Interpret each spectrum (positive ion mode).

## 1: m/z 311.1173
311.1180[100.0] C8H16N8NaO4+ precursor
282.0916[4.6] C7H13N7NaO4+
268.1116[2.0] C7H15N7NaO3+
252.0693[1.3] C7H11N5NaO4+
251.9850[0.7]
251.1421[0.5]
251.0861[11.4] C7H12N6NaO3+
239.0854[15.3] C6H12N6NaO3+
238.0898[0.9] C7H13N5NaO3+
230.0967[0.8]
229.1375[0.5]
229.0798[1.0]
229.0406[1.1]
228.9835[0.6]
227.0857[3.8]
222.0591[7.1] C6H9N5NaO3+
210.0595[3.5]
209.0658[2.0]
196.0968[0.7]
196.0785[0.8]
179.0532[5.5]
170.9791[0.8]
167.0520[5.7]
166.0575[0.6]
150.0257[2.1]
147.0027[0.6]
138.0271[1.1] C3H5N3NaO2+
124.0458[0.5]
116.0697[0.6]
Interpretation: Ion formula probably C8H16N8NaO4+. Estimated probability 0.59. Elutes at 0.4 min.
Structure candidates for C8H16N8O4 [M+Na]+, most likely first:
  O=C1NCNC(=O)NCNC(=O)NCNC(=O)NCN1 (in silico) 17%
  other 83%

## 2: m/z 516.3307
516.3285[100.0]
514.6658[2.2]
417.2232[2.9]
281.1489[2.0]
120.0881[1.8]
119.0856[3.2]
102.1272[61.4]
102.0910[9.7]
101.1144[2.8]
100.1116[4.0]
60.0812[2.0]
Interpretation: Low-mass fragments fit 119.0856 C9H11+, 102.1272 C6H16N+, 100.1116 C6H14N+. Elutes at 0.7 min.

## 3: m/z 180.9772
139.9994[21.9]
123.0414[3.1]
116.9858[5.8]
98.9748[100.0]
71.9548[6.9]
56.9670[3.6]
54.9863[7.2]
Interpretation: Reads as inorganic or metal-containing ion. Estimated probability 0.80. Elutes at 2.4 min.

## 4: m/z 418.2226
418.2209[100.0] C23H32NO6+ precursor
401.2073[14.1]
387.1792[76.3] C22H27O6+
298.8891[2.9]
281.1038[3.6]
267.1201[22.2] C14H19O5+
229.1497[3.2]
173.0790[2.8]
147.0633[13.4] C6H11O4+
145.0486[3.1] C6H9O4+
129.0533[3.5] C6H9O3+
121.0635[25.1] C8H9O+
120.0892[7.4]
119.0857[12.2] C9H11+
119.0480[3.9] C8H7O+
105.0700[31.8] C8H9+
93.0685[3.8] C7H9+
88.1111[7.2]
69.0377[3.3]
Interpretation: Ion formula probably C23H32NO6+. This spectrum alone may not be enough to confirm it. Estimated probability 0.67. Elutes at 0.6 min.
Structure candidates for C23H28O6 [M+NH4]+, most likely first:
  Cc1ccc(C2OCC3OC(c4ccc(C)c(C)c4)OC(C(O)CO)C3O2)cc1 5%
  CCc1ccc(C2OC3COC(c4ccc(C)cc4)OC3C(C(O)CO)O2)cc1 4%
  Cc1ccc(C2OC3COC(c4ccc(C)c(C)c4)OC3C(C(O)CO)O2)cc1 3%
  other 88%

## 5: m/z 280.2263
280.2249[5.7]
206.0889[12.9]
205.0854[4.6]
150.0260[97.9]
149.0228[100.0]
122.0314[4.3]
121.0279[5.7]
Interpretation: Ion formula probably C15H31NNaO2+. This ion alone may not settle the call. Some main peaks are unassigned, so the spectrum may be mixed. Elutes at 1.3 min.

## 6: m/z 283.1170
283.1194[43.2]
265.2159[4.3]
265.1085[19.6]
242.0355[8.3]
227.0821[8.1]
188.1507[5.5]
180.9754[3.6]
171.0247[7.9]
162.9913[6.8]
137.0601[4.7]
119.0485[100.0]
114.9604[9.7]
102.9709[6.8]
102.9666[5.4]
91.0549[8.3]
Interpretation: Formula candidates: C14H19O6+ 0.83. If right, neutral C14H18O6, [M+H]+. Under C14H19O6+: peaks explained: 265.1085 C14H17O5+, 137.0601 C8H9O2+, 119.0485 C8H7O+, 91.0549 C7H7+. Elutes at 0.5 min.

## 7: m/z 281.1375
281.1383[45.8] C15H21O5+ precursor
237.1357[3.1]
207.0912[14.5]
181.0852[12.6] C10H13O3+
164.9268[4.2]
161.0322[3.9]
158.9957[3.2]
151.0276[80.8]
150.0260[81.7]
149.0580[4.0] C9H9O2+
149.0233[63.1] C8H5O3+
147.0640[14.0] C6H11O4+
137.0813[3.3]
135.0800[100.0] C9H11O+
129.0532[7.5] C6H9O3+
127.1117[7.8] C8H15O+
123.0370[6.9]
119.0841[5.5] C9H11+
119.0533[7.2]
111.0454[4.6]
107.0849[26.6] C8H11+
101.0650[4.0]
100.9755[3.3]
99.0533[3.6]
91.0536[10.3] C7H7+
91.0383[3.8]
85.0300[5.6]
83.0503[5.3] C5H7O+
69.0345[12.5] C4H5O+
57.0374[4.7]
Interpretation: Ion C15H21O5+, likely [M+H]+ of C15H20O5; structure open. Estimated probability 0.72. Elutes at 0.7 min.

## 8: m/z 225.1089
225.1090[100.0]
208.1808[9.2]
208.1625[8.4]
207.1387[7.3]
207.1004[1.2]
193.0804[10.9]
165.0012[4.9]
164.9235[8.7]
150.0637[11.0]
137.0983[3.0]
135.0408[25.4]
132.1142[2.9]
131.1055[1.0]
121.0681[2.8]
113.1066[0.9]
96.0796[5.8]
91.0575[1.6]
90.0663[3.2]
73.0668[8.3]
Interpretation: Mass differences fit CH4O to 193.0804. Low-mass fragments fit 132.1142 C5H14N3O+. Elutes at 0.5 min.

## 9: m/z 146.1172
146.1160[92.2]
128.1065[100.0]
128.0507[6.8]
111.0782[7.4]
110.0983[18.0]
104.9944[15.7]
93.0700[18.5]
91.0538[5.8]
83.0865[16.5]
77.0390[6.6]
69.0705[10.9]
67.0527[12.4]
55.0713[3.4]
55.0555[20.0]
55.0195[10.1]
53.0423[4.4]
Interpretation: Mass differences fit H2O to 128.1065. Formula candidates: C7H16NO2+ 0.95. If right, neutral C7H15NO2, [M+H]+. Under C7H16NO2+: fragments: 128.1065 C7H14NO+, 93.0700 C7H9+, 83.0865 C6H11+, 77.0390 C6H5+, 69.0705 C5H9+, 67.0527 C5H7+, 55.0555 C4H7+. Elutes at 1.6 min.

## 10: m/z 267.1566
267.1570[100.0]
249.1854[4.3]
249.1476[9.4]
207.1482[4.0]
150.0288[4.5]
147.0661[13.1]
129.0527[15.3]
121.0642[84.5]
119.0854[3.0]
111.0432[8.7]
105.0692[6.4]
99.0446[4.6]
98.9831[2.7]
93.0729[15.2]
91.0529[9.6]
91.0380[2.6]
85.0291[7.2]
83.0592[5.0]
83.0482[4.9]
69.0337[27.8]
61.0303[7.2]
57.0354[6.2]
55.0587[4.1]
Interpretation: Low-mass fragments fit 85.0291 C4H5O2+. Elutes at 0.5 min.

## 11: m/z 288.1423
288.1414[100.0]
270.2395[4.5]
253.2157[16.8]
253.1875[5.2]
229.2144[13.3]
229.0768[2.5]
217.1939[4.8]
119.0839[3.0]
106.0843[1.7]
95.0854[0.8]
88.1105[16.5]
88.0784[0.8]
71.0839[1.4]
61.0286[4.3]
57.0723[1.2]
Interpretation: Low-mass fragments fit 88.1105 C5H14N+, 71.0839 C5H11+, 61.0286 C2H5O2+. Elutes at 1.6 min.

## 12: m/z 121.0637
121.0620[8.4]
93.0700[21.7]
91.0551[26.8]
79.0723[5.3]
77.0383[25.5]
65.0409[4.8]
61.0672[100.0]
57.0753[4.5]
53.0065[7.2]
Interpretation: Low-mass fragments fit 93.0700 C7H9+, 77.0383 C6H5+. Elutes at 0.5 min.

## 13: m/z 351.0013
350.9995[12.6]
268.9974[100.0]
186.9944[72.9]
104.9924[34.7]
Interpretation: Probably not a sample metabolite as such: salt cluster ion, C8H12O8Na5+. Estimated probability 0.88. Elutes at 0.4 min.

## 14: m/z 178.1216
178.1210[100.0] C11H16NO+ precursor
149.0242[1.6]
135.0982[2.3]
119.0486[30.8] C8H7O+
98.9721[3.9]
91.0544[49.7] C7H7+
79.0540[1.7]
65.0497[1.6]
58.0658[12.6] C3H8N+
Interpretation: Ion C11H16NO+, likely [M+H]+ of C11H15NO; structure open. Estimated probability 0.79. Elutes at 2.5 min.

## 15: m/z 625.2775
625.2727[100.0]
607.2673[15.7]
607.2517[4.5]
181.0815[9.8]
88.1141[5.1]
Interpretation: Ion formula probably C38H41O8+. This ion alone may not settle the call. Elutes at 1.6 min.

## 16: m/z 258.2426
258.2422[100.0] C15H32NO2+ precursor
241.2184[3.6]
241.1765[5.2]
241.1463[4.0]
240.2311[28.0] C15H30NO+
230.2470[60.0] C14H32NO+
212.2362[7.1] C14H30N+
195.1042[5.4]
194.0948[4.7]
180.0787[6.9]
174.1318[4.8]
157.0168[11.6]
156.9303[2.7]
98.9745[13.5]
88.1117[5.8] C5H14N+
72.0460[3.5]
60.0814[2.2]
57.0720[2.2]
Interpretation: Ion formula probably C15H32NO2+. Estimated probability 0.79. Elutes at 1.4 min.

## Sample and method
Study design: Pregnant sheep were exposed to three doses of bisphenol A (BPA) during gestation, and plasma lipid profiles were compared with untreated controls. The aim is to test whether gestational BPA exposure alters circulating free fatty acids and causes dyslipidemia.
Sample metadata: run type: standard; material: lipid standards
Dataset: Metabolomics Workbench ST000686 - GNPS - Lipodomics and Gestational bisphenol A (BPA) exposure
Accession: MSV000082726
